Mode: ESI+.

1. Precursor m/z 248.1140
72.9433[5], 95.9292[7], 120.0435[8], 124.0871[14] C6H10N3+ (C5H4N2O2 lost), 137.0822[70] C6H9N4+ (C5H5NO2 lost), 161.0821[100] C8H9N4+ (C3H5NO2 lost), 179.0926[72] C8H11N4O+ (C3H3NO lost), 180.0962[14], 191.1289[11], 199.9282[6], 202.1090[7] C10H12N5+ (CH2O2 lost), 205.1198[10], 206.1402[8], 220.1195[20] C10H14N5O+ (CO lost)
Interpretation: Tentative composition C11H14N5O2+. tR 7.8 min.

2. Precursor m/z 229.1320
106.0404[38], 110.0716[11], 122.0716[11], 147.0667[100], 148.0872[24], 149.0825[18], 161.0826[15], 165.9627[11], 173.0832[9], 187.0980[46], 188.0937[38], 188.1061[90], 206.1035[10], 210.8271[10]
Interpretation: Fragments with one fitting formula: 161.0826 C8H9N4+. No formula scored well. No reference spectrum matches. tR 7.9 min.

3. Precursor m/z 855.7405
91.8874[15], 252.2688[10] C17H34N+, 264.2685[100] C18H34N+, 265.2719[27], 266.2387[5], 274.1011[5], 282.2794[11] C18H36NO+, 320.9386[4], 373.8569[4], 389.3896[5] C26H49N2+
Interpretation: Tentatively the lipid HexCer 44:2;O2 (C50H95NO8, [M+NH4]+). tR 8.0 min.

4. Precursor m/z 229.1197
106.0403[30] C5H4N3+ (C6H9N3 lost), 110.0716[10] C5H8N3+ (C6H5N3 lost), 120.0559[11] C6H6N3+ (C5H7N3 lost), 134.0714[10] C7H8N3+ (C4H5N3 lost), 147.0666[100] C7H7N4+ (C4H6N2 lost), 147.0792[15] C8H9N3+•, 148.0868[10] C8H10N3+ (C3H3N3 lost), 149.0822[17] C7H9N4+ (C4H4N2 lost), 165.9627[11], 187.0979[48] C10H11N4+ (CH2N2 lost), 188.0932[29] C9H10N5+ (C2H3N lost), 188.1059[88] C10H12N4+•, 190.1089[10], 229.1196[21] C11H13N6+ (precursor)
Interpretation: Tentative composition C11H13N6+. The call may need more than this one scan. tR 8.1 min.

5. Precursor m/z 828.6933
57.0707[11] C4H9+, 67.0550[10] C5H7+, 71.0862[8] C5H11+, 86.0970[61] C5H12N+, 95.0861[11] C7H11+, 146.9818[70], 184.0736[19] C9H12O4+•, 226.9517[8], 252.2686[25] C17H34N+, 264.2686[100] C18H34N+, 265.2719[31], 411.2870[6], 618.5146[6], 790.4076[6]
Interpretation: C48H94NO9+; most likely C48H93NO9 as [M+H]+. No structure assigned. Likely class: Sphingolipids. tR 8.2 min.
Chance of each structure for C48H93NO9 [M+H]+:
- CCCCCCCCCCCCCC=CC(O)C(COC1OC(CO)C(O)C(O)C1O)NC(=O)OCCCCCCCCCCCCCCCCCCCCCCC: 18%
- not listed: 82%

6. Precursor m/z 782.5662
55.0551[3], 57.0707[8] C4H9+, 67.0550[5] C5H7+, 69.0706[5] C5H9+, 71.0862[5] C5H11+, 81.0705[7] C6H9+, 83.0862[6] C6H11+, 85.1018[3], 86.0970[55] C5H12N+, 95.0860[9] C7H11+, 97.1017[3], 109.1016[5] C8H13+, 146.9818[100] C2H5NaO4P+, 184.0734[81]
Interpretation: C42H82NNaO8P+; most likely C42H82NO8P as [M+Na]+. No structure assigned. Likely class: Glycerophospholipids. tR 8.2 min.

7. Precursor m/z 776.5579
67.0550[56] C5H7+, 79.0549[48] C6H7+, 81.0705[44] C6H9+, 91.0548[46] C7H7+, 93.0704[56] C7H9+, 95.0860[36] C7H11+, 105.0703[30] C8H9+, 107.0859[25] C8H11+, 119.0858[30] C9H11+, 131.0857[23] C10H11+, 294.3156[30] C20H40N+, 385.2737[100], 386.2772[32], 392.2924[44] C24H40O4+•
Interpretation: Ion formula C45H79NO7P+; adduct and structure open. Likely class: Glycerophospholipids. tR 8.2 min.

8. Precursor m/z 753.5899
67.0550[18] C5H7+, 69.0706[12] C5H9+, 79.0549[13] C6H7+, 81.0705[26] C6H9+, 83.0862[13] C6H11+, 86.0970[95] C5H12N+, 93.0704[15] C7H9+, 95.0860[18] C7H11+, 121.1015[11] C9H13+, 146.9818[100] C2H5NaO4P+, 364.2613[13], 389.3051[30] C25H41O3+, 390.3083[17], 570.5220[12] C36H69NNaO2+ (C5H14NO4P lost)
Interpretation: Tentatively the lipid SM 36:1;O2 (C41H83N2O6P, [M+Na]+). tR 8.2 min.

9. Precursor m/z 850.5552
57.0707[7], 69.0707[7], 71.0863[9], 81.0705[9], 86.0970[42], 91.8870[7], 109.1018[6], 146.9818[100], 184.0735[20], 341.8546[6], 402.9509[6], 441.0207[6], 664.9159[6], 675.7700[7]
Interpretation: Fragments with one fitting formula: 109.1018 C8H13+, 86.0970 C5H12N+, 81.0705 C6H9+. No formula scored well. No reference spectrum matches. tR 8.3 min.

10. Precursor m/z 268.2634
55.0551[16] C4H7+, 57.0707[17] C4H9+, 60.0452[28] C2H6NO+, 69.0706[35] C5H9+ (C12H25NO lost), 71.0862[11] C5H11+ (C12H23NO lost), 83.0861[36] C6H11+ (C11H23NO lost), 85.1018[7] C6H13+ (C11H21NO lost), 97.1016[20] C7H13+ (C10H21NO lost), 111.1172[14] C8H15+ (C9H19NO lost), 125.1325[6] C9H17+ (C8H17NO lost), 139.1481[3] C10H19+ (C7H15NO lost), 226.2530[33] C15H32N+ (C2H2O lost), 227.2564[7], 268.2634[100] C17H34NO+ (precursor)
Interpretation: Tentative composition C17H34NO+. tR 8.3 min.

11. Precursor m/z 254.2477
55.0551[10] C4H7+ (C12H25NO lost), 57.0707[11] C4H9+ (C12H23NO lost), 60.0452[20] C2H6NO+ (C14H26 lost), 69.0706[27] C5H9+ (C11H23NO lost), 71.0862[6] C5H11+ (C11H21NO lost), 72.0815[2] C4H10N+ (C12H22O lost), 83.0862[22] C6H11+ (C10H21NO lost), 85.1017[5] C6H13+ (C10H19NO lost), 97.1017[13] C7H13+ (C9H19NO lost), 111.1171[5] C8H15+ (C8H17NO lost), 125.1326[3] C9H17+ (C7H15NO lost), 212.2374[26] C14H30N+ (C2H2O lost), 213.2409[5], 254.2479[100] C16H32NO+ (precursor)
Interpretation: C16H32NO+; most likely C16H31NO as [M+H]+. No structure assigned. tR 8.3 min.

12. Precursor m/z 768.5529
57.0707[67] C4H9+, 67.0549[49] C5H7+, 71.0862[49] C5H11+, 79.0549[35] C6H7+, 81.0705[64] C6H9+, 85.1017[31] C6H13+, 91.0547[52] C7H7+, 93.0704[31] C7H9+, 95.0860[78] C7H11+, 105.0703[36] C8H9+, 109.1015[33] C8H13+, 119.0858[40] C9H11+, 184.0733[28] C5H15NO4P+, 341.3050[100]
Interpretation: Ion formula C43H79NO8P+; adduct and structure open. Likely class: Glycerophospholipids. tR 8.3 min.

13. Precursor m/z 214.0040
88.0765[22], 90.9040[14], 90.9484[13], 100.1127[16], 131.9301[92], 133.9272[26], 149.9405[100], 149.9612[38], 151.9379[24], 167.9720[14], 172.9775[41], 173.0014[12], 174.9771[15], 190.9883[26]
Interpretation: Likely inorganic or metal-containing ion. tR 8.6 min.

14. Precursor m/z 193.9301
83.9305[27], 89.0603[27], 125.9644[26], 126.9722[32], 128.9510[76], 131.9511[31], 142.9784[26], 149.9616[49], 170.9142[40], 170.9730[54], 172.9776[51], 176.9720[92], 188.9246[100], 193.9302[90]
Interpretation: Likely inorganic or metal-containing ion. tR 8.9 min.

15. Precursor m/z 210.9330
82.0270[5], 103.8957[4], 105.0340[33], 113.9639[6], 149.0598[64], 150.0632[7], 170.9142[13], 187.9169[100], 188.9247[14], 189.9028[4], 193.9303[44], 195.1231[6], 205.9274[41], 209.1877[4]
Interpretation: Likely inorganic or metal-containing ion. tR 8.9 min.

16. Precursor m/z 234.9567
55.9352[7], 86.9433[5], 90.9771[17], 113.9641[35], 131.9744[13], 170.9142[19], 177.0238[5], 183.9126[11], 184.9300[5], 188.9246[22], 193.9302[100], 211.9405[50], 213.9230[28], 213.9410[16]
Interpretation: Likely inorganic or metal-containing ion. tR 9.3 min.

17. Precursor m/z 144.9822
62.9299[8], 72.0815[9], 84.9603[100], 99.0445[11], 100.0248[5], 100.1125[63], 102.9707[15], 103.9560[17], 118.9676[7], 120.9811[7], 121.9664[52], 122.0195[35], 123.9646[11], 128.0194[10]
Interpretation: Likely inorganic or metal-containing ion. tR 9.3 min.

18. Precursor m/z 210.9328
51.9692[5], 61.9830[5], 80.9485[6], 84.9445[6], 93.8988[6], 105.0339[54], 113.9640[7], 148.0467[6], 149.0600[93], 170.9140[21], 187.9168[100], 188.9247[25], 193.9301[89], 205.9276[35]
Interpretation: Likely inorganic or metal-containing ion. tR 9.5 min.

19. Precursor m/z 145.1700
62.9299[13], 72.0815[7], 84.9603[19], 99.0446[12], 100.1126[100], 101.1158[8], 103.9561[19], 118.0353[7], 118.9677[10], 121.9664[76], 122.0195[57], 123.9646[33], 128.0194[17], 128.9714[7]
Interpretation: C8H21N2+; most likely C8H20N2 as [M+H]+. No structure assigned. Much of the strong signal is not assigned to this ion. tR 9.6 min.

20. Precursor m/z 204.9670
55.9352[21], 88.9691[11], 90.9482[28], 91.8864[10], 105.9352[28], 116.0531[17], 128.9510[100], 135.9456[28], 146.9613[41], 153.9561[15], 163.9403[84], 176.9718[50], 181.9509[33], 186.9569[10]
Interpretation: Likely inorganic or metal-containing ion. tR 9.9 min.

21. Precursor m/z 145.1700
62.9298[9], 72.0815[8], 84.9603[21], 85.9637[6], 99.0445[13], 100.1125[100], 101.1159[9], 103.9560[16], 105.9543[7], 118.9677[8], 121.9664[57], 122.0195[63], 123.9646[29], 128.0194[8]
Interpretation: C8H21N2+; most likely C8H20N2 as [M+H]+. No structure assigned. Much of the strong signal is not assigned to this ion. tR 9.9 min.

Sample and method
Source: Homo sapiens
MS platform: Q Exactive
Study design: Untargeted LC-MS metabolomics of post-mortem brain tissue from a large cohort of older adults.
Material: brain tissue
Data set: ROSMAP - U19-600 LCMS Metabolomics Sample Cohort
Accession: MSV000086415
